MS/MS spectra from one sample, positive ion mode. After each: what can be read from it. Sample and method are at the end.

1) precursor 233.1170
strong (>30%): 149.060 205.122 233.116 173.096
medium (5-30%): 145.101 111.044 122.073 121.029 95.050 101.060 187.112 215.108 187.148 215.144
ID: Losses from the precursor: H2O to 215.108, CO to 205.122, CH2O2 to 187.112, C2H4O2 to 173.096. Low-mass fragments fit 173.096 C12H13O+, 145.101 C11H13+, 111.044 C6H7O2+, 101.060 C5H9O2+, 95.050 C6H7O+. No confident formula. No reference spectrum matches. RT 482 s.

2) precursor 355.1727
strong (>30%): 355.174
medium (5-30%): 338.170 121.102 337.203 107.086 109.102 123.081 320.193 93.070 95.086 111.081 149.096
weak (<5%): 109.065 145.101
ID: C16H28NaO7+; most likely C16H28O7 as [M+Na]+. No structure assigned. Another ion of the same compound would help confirm this. RT 485 s.
Annotated peaks: 93.070 C7H9+; 95.086 C7H11+; 107.086 C8H11+; 109.065 C7H9O+; 109.102 C8H13+; 111.081 C7H11O+; 121.102 C9H13+; 123.081 C8H11O+; 145.101 C11H13+; 149.096 C10H13O+; 355.174 precursor

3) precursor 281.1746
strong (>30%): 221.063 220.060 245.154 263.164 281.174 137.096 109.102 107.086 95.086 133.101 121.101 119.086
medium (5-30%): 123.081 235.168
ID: Ion formula C16H25O4+; adduct and structure open. RT 503 s.
Annotated peaks: 95.086 C7H11+; 107.086 C8H11+; 109.102 C8H13+; 119.086 C9H11+; 121.101 C9H13+; 123.081 C8H11O+; 133.101 C10H13+; 137.096 C9H13O+; 245.154 C16H21O2+; 263.164 C16H23O3+; 281.174 precursor

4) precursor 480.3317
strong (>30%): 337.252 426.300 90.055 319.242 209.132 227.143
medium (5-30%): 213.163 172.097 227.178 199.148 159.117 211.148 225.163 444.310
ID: Ion formula C27H46NO6+; adduct and structure open. RT 505 s.
Annotated peaks: 90.055 C3H8NO2+; 159.117 C12H15+; 172.097 C8H14NO3+; 199.148 C15H19+; 209.132 C16H17+; 211.148 C16H19+; 213.163 C16H21+; 225.163 C17H21+; 227.143 C16H19O+

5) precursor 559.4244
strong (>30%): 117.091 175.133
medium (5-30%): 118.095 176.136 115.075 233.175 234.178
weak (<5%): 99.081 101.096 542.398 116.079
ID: Tentatively PPG (9), CC(O)COC(C)COC(C)COC(C)COC(C)COC(C)COC(C)COC(C)COC(C)CO (C27H56O10, [M+NH4]+). The selected precursor is its M+1 isotope peak. RT 506 s.

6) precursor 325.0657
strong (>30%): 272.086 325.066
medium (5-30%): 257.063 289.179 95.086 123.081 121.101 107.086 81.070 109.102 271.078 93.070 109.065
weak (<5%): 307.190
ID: Best ion formula, uncertain: C16H18ClO3S+. RT 514 s.
Annotated peaks: 81.070 C6H9+; 93.070 C7H9+; 95.086 C7H11+; 107.086 C8H11+; 109.065 C7H9O+; 109.102 C8H13+; 121.101 C9H13+; 123.081 C8H11O+; 257.063 C15H13O2S+; 272.086 C16H16O2S+•; 325.066 precursor

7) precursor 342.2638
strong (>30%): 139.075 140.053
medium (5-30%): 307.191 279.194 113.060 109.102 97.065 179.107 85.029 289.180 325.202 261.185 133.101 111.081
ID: C19H36NO4+; most likely C19H32O4 as [M+NH4]+. No structure assigned. RT 520 s.
Annotated peaks: 85.029 C4H5O2+; 97.065 C6H9O+; 109.102 C8H13+; 111.081 C7H11O+; 113.060 C6H9O2+; 133.101 C10H13+; 139.075 C8H11O2+; 179.107 C11H15O2+; 261.185 C17H25O2+

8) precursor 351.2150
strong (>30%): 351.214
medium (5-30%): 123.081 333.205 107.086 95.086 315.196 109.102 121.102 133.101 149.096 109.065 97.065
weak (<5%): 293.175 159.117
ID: Losses from the precursor: H2O to 333.205, 2 H2O to 315.196. Low-mass fragments fit 159.117 C12H15+, 149.096 C10H13O+, 133.101 C10H13+, 123.081 C8H11O+, 121.102 C9H13+, 109.102 C8H13+, 109.065 C7H9O+, 107.086 C8H11+, 97.065 C6H9O+, 95.086 C7H11+. No confident formula. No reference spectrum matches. RT 529 s.

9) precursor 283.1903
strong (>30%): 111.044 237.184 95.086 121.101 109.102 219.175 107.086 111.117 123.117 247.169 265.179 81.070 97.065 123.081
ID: C16H27O4+; most likely C16H26O4 as [M+H]+. No structure assigned. RT 542 s.
Annotated peaks: 81.070 C6H9+; 95.086 C7H11+; 97.065 C6H9O+; 107.086 C8H11+; 109.102 C8H13+; 111.044 C6H7O2+; 111.117 C8H15+; 121.101 C9H13+; 123.081 C8H11O+; 123.117 C9H15+; 219.175 C15H23O+; 237.184 C15H25O2+; 247.169 C16H23O2+

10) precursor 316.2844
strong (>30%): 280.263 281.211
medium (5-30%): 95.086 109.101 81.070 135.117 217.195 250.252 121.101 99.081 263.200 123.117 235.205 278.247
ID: C18H38NO3+; most likely C18H37NO3 as [M+H]+. No structure assigned. RT 542 s.
Annotated peaks: 81.070 C6H9+; 95.086 C7H11+; 99.081 C6H11O+; 109.101 C8H13+; 121.101 C9H13+; 123.117 C9H15+; 135.117 C10H15+; 217.195 C16H25+; 235.205 C16H27O+; 250.252 C17H32N+; 280.263 C18H34NO+

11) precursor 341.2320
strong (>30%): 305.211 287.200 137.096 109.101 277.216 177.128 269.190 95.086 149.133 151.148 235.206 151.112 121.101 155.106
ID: C19H33O5+; most likely C19H32O5 as [M+H]+. No structure assigned. RT 554 s.
Annotated peaks: 95.086 C7H11+; 109.101 C8H13+; 121.101 C9H13+; 137.096 C9H13O+; 149.133 C11H17+; 151.112 C10H15O+; 151.148 C11H19+; 155.106 C9H15O2+; 177.128 C12H17O+; 235.206 C16H27O+; 269.190 C19H25O+; 277.216 C18H29O2+; 287.200 C19H27O2+; 305.211 C19H29O3+

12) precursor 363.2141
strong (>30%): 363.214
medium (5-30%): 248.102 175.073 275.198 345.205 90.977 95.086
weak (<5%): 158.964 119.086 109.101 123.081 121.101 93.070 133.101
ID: Best ion formula, uncertain: C19H32NaO5+. Another ion of the same compound would help confirm this. RT 559 s.
Annotated peaks: 93.070 C7H9+; 95.086 C7H11+; 109.101 C8H13+; 119.086 C9H11+; 121.101 C9H13+; 123.081 C8H11O+; 133.101 C10H13+; 175.073 C9H12NaO2+; 248.102 C12H17NaO4+•; 275.198 C16H28NaO2+; 345.205 C19H30NaO4+; 363.214 precursor

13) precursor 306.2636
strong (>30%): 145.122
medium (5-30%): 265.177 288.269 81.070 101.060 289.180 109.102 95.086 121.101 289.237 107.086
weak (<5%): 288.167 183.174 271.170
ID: Best ion formula, uncertain: C16H36NO4+. RT 560 s.
Annotated peaks: 81.070 C6H9+; 95.086 C7H11+; 101.060 C5H9O2+; 107.086 C8H11+; 109.102 C8H13+; 121.101 C9H13+; 145.122 C8H17O2+; 289.237 C16H33O4+

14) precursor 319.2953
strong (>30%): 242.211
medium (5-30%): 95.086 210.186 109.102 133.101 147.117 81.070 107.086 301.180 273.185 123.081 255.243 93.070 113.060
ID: Low-mass fragments fit 113.060 C6H9O2+, 109.102 C8H13+, 107.086 C8H11+, 95.086 C7H11+, 93.070 C7H9+, 81.070 C6H9+. Tentative formulas, best first: C17H39N2O3+ 0.19. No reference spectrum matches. RT 563 s.

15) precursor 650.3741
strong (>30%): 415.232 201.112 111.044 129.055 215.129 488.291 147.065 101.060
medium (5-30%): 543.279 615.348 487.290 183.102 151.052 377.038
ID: C31H56NO13+; most likely C31H52O13 as [M+NH4]+. No structure assigned. RT 575 s.
Annotated peaks: 101.060 C5H9O2+; 111.044 C6H7O2+; 129.055 C6H9O3+; 147.065 C6H11O4+; 183.102 C10H15O3+; 201.112 C10H17O4+; 215.129 C11H19O4+

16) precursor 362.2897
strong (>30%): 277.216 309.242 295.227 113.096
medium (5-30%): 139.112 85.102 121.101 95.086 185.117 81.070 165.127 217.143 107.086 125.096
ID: A weak lead: FA 18:1;O3 methyl ester, C19H36O5, [M+NH4]+. RT 577 s.
Annotated peaks: 81.070 C6H9+; 85.102 C6H13+; 95.086 C7H11+; 107.086 C8H11+; 113.096 C7H13O+; 121.101 C9H13+; 125.096 C8H13O+; 139.112 C9H15O+; 165.127 C11H17O+; 185.117 C10H17O3+; 277.216 C18H29O2+; 295.227 C18H31O3+; 309.242 C19H33O3+

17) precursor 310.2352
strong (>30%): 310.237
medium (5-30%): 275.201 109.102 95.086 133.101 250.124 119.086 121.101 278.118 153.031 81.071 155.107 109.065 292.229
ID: Ion formula C16H33NNaO3+; adduct and structure open. Another ion of the same compound would help confirm this. RT 582 s.
Annotated peaks: 81.071 C6H9+; 95.086 C7H11+; 109.065 C7H9O+; 109.102 C8H13+; 119.086 C9H11+; 121.101 C9H13+; 133.101 C10H13+; 155.107 C9H15O2+; 310.237 precursor

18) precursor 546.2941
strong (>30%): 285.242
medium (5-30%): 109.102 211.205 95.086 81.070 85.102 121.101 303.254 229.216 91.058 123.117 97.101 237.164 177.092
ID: A weak lead: SQMG 14:0, C23H44O11S, [M+NH4]+. RT 585 s.
Annotated peaks: 81.070 C6H9+; 85.102 C6H13+; 91.058 C4H11S+; 95.086 C7H11+; 97.101 C7H13+; 109.102 C8H13+; 121.101 C9H13+; 123.117 C9H15+; 177.092 C11H13O2+; 211.205 C14H27O+; 229.216 C14H29O2+; 237.164 C18H21+; 285.242 C17H33O3+; 303.254 C17H35O4+

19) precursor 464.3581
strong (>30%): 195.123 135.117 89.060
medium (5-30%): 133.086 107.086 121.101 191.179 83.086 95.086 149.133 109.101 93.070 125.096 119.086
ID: C24H50NO7+; most likely C24H46O7 as [M+NH4]+. No structure assigned. RT 586 s.
Annotated peaks: 83.086 C6H11+; 93.070 C7H9+; 95.086 C7H11+; 107.086 C8H11+; 109.101 C8H13+; 119.086 C9H11+; 121.101 C9H13+; 125.096 C8H13O+; 135.117 C10H15+; 149.133 C11H17+; 191.179 C14H23+; 195.123 C8H19O5+

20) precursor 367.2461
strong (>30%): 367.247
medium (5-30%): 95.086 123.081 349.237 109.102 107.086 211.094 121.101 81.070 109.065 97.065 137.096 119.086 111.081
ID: C21H35O5+; most likely C21H34O5 as [M+H]+. No structure assigned. RT 586 s.
Annotated peaks: 81.070 C6H9+; 95.086 C7H11+; 97.065 C6H9O+; 107.086 C8H11+; 109.065 C7H9O+; 109.102 C8H13+; 111.081 C7H11O+; 119.086 C9H11+; 121.101 C9H13+; 123.081 C8H11O+; 137.096 C9H13O+; 367.247 precursor

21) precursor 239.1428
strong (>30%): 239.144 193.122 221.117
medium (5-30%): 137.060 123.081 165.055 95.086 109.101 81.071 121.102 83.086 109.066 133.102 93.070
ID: Best ion formula, uncertain: C17H19O+. This spectrum alone may not be enough to confirm it. Much of the strong signal is not assigned to this ion. RT 593 s.

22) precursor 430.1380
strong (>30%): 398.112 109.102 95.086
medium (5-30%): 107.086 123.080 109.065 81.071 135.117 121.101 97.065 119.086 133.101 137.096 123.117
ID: Losses from the precursor: CH4O to 398.112. Low-mass fragments fit 137.096 C9H13O+, 135.117 C10H15+, 133.101 C10H13+, 123.117 C9H15+, 123.080 C8H11O+, 121.101 C9H13+, 119.086 C9H11+, 109.102 C8H13+, 109.065 C7H9O+, 107.086 C8H11+, 97.065 C6H9O+, 95.086 C7H11+. No confident formula. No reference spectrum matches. RT 593 s.

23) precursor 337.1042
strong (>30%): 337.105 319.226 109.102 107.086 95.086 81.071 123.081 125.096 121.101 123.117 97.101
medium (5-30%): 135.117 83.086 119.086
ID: Best ion formula, uncertain: C18H18NaO5+. RT 596 s.
Annotated peaks: 81.071 C6H9+; 83.086 C6H11+; 95.086 C7H11+; 97.101 C7H13+; 107.086 C8H11+; 109.102 C8H13+; 119.086 C9H11+; 121.101 C9H13+; 123.081 C8H11O+; 125.096 C8H13O+; 135.117 C10H15+; 337.105 precursor

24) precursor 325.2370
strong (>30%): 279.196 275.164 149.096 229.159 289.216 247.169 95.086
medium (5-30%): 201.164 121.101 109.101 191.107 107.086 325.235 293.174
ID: C19H33O4+; most likely C19H32O4 as [M+H]+. No structure assigned. RT 598 s.
Annotated peaks: 95.086 C7H11+; 107.086 C8H11+; 109.101 C8H13+; 121.101 C9H13+; 149.096 C10H13O+; 229.159 C16H21O+; 247.169 C16H23O2+; 279.196 C17H27O3+; 289.216 C19H29O2+; 325.235 precursor

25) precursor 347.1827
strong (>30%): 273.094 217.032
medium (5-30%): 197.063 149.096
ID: Ion formula C18H28NaO5+; adduct and structure open. Another ion of the same compound would help confirm this. Much of the strong signal is not assigned to this ion. RT 600 s.

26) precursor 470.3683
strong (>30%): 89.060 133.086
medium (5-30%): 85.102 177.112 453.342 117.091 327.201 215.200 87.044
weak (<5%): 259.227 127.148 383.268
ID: Tentatively CCCCCCCCCOCCOCCOCCOCCOCCOCCOCCO (C23H48O8, [M+NH4]+). RT 600 s.
Annotated peaks: 85.102 C6H13+; 87.044 C4H7O2+; 89.060 C4H9O2+; 117.091 C6H13O2+; 133.086 C6H13O3+; 177.112 C8H17O4+; 215.200 C13H27O2+; 453.342 C23H49O8+
Structure candidates for C23H48O8 [M+NH4]+, most likely first: 0.62 CCCCCCCCCOCCOCCOCCOCCOCCOCCOCCO; 0.38 none of these

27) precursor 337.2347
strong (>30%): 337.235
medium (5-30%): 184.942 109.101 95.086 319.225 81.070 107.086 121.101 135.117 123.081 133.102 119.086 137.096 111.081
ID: Best ion formula, uncertain: C18H34NaO4+. Another ion of the same compound would help confirm this. RT 601 s.
Annotated peaks: 81.070 C6H9+; 95.086 C7H11+; 107.086 C8H11+; 109.101 C8H13+; 111.081 C7H11O+; 119.086 C9H11+; 121.101 C9H13+; 123.081 C8H11O+; 133.102 C10H13+; 135.117 C10H15+; 137.096 C9H13O+; 319.225 C18H32NaO3+; 337.235 precursor

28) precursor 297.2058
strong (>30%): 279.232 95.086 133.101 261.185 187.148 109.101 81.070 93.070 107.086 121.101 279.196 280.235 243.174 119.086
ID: Ion formula C17H29O4+; adduct and structure open. RT 611 s.
Annotated peaks: 81.070 C6H9+; 93.070 C7H9+; 95.086 C7H11+; 107.086 C8H11+; 109.101 C8H13+; 119.086 C9H11+; 121.101 C9H13+; 133.101 C10H13+; 187.148 C14H19+; 243.174 C17H23O+; 261.185 C17H25O2+; 279.196 C17H27O3+

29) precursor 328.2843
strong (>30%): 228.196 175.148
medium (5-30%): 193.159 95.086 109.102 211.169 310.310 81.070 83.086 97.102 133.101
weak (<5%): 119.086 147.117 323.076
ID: Ion formula C19H38NO3+; adduct and structure open. A better scan would help confirm this. RT 615 s.
Annotated peaks: 81.070 C6H9+; 83.086 C6H11+; 95.086 C7H11+; 97.102 C7H13+; 109.102 C8H13+; 119.086 C9H11+; 133.101 C10H13+; 147.117 C11H15+; 175.148 C13H19+; 211.169 C13H23O2+; 228.196 C13H26NO2+

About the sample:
Source given for the study: environmental samples
Acquired on: Q Exactive
Preparation in this study: Seawater (400 mL) solid phase extraction on PPL cartridges, eluted with 100% methanol; reverse phase C18 LC-MS/MS on Q Exactive.
Setting: reef
Extract: solid phase extraction (PPL), methanol elution
Method: C18 reverse phase, Q Exactive
Material: seawater dissolved organic matter
Depth (m): 10
Data set: DOM samples from Aruba 2019
Repository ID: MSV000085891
